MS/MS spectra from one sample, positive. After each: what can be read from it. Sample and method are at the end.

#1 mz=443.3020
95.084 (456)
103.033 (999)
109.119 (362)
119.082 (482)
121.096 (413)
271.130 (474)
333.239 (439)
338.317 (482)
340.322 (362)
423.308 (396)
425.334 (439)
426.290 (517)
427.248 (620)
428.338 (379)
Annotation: Small ions: 121.096 C4H13N2O2+. tR 20.2 min.

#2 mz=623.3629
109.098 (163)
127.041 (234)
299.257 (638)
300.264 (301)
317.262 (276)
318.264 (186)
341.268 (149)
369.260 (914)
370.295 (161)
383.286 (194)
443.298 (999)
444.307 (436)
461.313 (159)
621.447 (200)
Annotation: Losses from the precursor: C6H12O6 to 443.298. tR 20.2 min.

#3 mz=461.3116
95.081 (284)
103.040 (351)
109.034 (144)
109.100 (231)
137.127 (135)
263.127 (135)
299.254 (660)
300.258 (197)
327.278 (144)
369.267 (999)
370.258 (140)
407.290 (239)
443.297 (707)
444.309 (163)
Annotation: Losses from the precursor: H2O to 443.297, C6H10O5 to 299.254. tR 20.2 min.

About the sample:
Species: Bacteria (unidentified marine isolate)
Mass spectrometer: micrOTOF-Q II
Extract: ethyl acetate
Method: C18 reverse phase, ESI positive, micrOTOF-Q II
Medium: A1 liquid medium
Material: bacterial culture extract
Insecticidal activity class: C
Data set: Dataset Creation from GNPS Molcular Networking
